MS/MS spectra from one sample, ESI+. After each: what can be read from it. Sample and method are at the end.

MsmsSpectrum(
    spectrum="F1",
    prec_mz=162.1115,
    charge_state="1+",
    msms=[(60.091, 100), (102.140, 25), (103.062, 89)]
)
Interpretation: Best ion formula, uncertain: C7H16NO3+. A better scan would help confirm this. Some main peaks are unassigned, so the spectrum may be mixed. Elutes at 2.1 min.

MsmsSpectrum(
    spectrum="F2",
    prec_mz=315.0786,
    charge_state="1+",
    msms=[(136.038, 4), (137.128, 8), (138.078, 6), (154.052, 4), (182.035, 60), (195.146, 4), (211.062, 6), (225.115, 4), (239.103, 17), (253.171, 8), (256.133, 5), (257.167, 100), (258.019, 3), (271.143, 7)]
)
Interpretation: Best ion formula, uncertain: C10H16N2NaO8+. A better scan would help confirm this. Some main peaks are unassigned, so the spectrum may be mixed. Elutes at 2.1 min.

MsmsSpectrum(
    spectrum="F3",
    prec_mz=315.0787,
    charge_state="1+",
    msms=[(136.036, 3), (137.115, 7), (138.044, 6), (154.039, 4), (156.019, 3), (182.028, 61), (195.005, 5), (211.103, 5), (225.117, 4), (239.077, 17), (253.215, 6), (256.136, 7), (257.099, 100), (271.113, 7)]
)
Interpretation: Best ion formula, uncertain: C10H16N2NaO8+. A better scan would help confirm this. Some main peaks are unassigned, so the spectrum may be mixed. Elutes at 2.1 min.

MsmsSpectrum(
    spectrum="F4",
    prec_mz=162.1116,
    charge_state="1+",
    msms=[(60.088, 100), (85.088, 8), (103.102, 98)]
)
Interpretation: Ion formula C7H16NO3+; adduct and structure open. A better scan would help confirm this. Some main peaks are unassigned, so the spectrum may be mixed. Elutes at 2.1 min.

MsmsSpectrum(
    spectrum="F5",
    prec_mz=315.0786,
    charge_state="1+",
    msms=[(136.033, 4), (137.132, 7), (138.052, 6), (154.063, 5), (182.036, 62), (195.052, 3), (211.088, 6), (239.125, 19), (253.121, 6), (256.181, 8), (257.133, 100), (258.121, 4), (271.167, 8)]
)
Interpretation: Best ion formula, uncertain: C10H16N2NaO8+. A better scan would help confirm this. Some main peaks are unassigned, so the spectrum may be mixed. Elutes at 2.2 min.

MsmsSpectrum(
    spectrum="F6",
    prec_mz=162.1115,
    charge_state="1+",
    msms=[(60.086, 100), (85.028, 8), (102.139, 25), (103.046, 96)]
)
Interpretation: Ion formula C7H16NO3+; adduct and structure open. A better scan would help confirm this. Some main peaks are unassigned, so the spectrum may be mixed. Elutes at 2.2 min.

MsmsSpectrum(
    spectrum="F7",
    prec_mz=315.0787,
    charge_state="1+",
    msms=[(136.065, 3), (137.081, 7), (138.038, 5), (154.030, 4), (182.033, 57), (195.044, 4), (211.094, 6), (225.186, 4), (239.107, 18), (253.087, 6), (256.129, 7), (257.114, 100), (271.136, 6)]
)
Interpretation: Best ion formula, uncertain: C10H16N2NaO8+. A better scan would help confirm this. Some main peaks are unassigned, so the spectrum may be mixed. Elutes at 2.2 min.

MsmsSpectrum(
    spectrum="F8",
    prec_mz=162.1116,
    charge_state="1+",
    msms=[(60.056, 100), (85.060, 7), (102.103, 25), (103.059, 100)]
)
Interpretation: Best ion formula, uncertain: C7H16NO3+. A better scan would help confirm this. Elutes at 2.2 min.

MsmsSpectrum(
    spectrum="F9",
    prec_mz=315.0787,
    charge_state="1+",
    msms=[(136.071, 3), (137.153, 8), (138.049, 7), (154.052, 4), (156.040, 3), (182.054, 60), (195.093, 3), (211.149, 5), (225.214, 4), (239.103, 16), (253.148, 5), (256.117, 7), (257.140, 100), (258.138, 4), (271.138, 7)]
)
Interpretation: Best ion formula, uncertain: C10H16N2NaO8+. A better scan would help confirm this. Some main peaks are unassigned, so the spectrum may be mixed. Elutes at 2.2 min.

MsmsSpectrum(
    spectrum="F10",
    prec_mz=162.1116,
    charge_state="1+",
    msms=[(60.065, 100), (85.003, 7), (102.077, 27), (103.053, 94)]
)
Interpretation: Best ion formula, uncertain: C7H16NO3+. A better scan would help confirm this. Some main peaks are unassigned, so the spectrum may be mixed. Elutes at 2.2 min.

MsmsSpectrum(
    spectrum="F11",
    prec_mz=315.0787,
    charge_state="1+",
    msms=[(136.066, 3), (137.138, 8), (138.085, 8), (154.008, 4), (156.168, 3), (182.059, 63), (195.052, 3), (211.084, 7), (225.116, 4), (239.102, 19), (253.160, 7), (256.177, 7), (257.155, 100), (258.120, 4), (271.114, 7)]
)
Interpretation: Best ion formula, uncertain: C10H16N2NaO8+. A better scan would help confirm this. Some main peaks are unassigned, so the spectrum may be mixed. Elutes at 2.2 min.

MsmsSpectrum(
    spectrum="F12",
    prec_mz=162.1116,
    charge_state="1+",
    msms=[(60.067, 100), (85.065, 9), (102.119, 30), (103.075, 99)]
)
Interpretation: Best ion formula, uncertain: C7H16NO3+. A better scan would help confirm this. Some main peaks are unassigned, so the spectrum may be mixed. Elutes at 2.2 min.

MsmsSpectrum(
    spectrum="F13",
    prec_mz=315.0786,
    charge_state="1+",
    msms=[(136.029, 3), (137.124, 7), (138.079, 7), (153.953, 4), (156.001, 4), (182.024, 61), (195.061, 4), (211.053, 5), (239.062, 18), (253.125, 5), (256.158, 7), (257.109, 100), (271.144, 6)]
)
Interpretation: Best ion formula, uncertain: C10H16N2NaO8+. A better scan would help confirm this. Some main peaks are unassigned, so the spectrum may be mixed. Elutes at 2.2 min.

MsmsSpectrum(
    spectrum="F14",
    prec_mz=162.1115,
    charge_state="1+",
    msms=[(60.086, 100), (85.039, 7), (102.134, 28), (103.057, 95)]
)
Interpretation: Best ion formula, uncertain: C7H16NO3+. A better scan would help confirm this. Some main peaks are unassigned, so the spectrum may be mixed. Elutes at 2.2 min.

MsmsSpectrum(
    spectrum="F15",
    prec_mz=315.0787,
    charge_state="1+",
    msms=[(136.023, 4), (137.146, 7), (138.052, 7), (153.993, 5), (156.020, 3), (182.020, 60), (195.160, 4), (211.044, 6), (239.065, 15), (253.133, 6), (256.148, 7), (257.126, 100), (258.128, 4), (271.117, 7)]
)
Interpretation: Best ion formula, uncertain: C10H16N2NaO8+. A better scan would help confirm this. Some main peaks are unassigned, so the spectrum may be mixed. Elutes at 2.2 min.

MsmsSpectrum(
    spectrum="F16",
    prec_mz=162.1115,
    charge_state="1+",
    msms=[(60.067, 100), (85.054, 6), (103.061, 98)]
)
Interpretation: Best ion formula, uncertain: C7H16NO3+. A better scan would help confirm this. Some main peaks are unassigned, so the spectrum may be mixed. Elutes at 2.2 min.

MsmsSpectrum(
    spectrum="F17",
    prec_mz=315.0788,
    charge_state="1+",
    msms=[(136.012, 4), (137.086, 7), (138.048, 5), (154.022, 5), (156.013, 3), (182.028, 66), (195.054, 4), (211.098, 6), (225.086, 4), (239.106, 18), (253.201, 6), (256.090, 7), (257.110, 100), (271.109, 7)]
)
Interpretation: Best ion formula, uncertain: C10H16N2NaO8+. A better scan would help confirm this. Some main peaks are unassigned, so the spectrum may be mixed. Elutes at 2.2 min.

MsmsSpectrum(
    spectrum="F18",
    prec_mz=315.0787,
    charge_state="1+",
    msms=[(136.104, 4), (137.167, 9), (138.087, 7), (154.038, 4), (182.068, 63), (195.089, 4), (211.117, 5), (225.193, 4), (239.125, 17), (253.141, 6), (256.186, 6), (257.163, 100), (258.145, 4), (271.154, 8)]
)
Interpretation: Best ion formula, uncertain: C10H16N2NaO8+. A better scan would help confirm this. Some main peaks are unassigned, so the spectrum may be mixed. Elutes at 2.3 min.

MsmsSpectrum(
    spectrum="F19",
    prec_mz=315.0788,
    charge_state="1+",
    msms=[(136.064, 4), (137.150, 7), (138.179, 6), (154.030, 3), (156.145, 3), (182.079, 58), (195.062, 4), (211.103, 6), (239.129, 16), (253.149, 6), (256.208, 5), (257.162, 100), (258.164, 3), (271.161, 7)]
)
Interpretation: Best ion formula, uncertain: C10H16N2NaO8+. A better scan would help confirm this. Some main peaks are unassigned, so the spectrum may be mixed. Elutes at 2.3 min.

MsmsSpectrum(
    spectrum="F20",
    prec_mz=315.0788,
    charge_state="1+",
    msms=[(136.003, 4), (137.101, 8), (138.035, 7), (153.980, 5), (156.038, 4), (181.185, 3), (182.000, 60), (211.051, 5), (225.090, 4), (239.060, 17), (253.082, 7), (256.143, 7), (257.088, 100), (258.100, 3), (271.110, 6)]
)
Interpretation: [M+Na]+ of C10H16N2O8, probably EDTA, O=C(O)CN(CCN(CC(=O)O)CC(=O)O)CC(=O)O. A better scan would help confirm this. Elutes at 2.3 min.
Structure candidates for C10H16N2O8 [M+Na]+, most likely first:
EDTA, O=C(O)CN(CCN(CC(=O)O)CC(=O)O)CC(=O)O: 0.73
other: 0.27

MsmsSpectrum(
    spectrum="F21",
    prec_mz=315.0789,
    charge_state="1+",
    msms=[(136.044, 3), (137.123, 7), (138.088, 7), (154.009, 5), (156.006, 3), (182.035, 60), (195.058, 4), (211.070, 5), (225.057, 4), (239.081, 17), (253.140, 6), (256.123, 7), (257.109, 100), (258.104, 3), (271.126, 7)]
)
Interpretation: Best ion formula, uncertain: C10H16N2NaO8+. A better scan would help confirm this. Some main peaks are unassigned, so the spectrum may be mixed. Elutes at 2.3 min.

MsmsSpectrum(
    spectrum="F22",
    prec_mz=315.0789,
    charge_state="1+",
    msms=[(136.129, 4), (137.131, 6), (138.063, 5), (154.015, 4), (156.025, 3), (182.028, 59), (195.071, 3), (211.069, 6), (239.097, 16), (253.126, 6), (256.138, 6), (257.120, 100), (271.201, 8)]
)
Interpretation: Ion formula C10H16N2NaO8+; adduct and structure open. A better scan would help confirm this. Some main peaks are unassigned, so the spectrum may be mixed. Elutes at 2.3 min.

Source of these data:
Organism or sample type: Homo sapiens
Instrument: LTQ Orbitrap Velos (Thermo Scientific)
Material: maternal plasma
Project: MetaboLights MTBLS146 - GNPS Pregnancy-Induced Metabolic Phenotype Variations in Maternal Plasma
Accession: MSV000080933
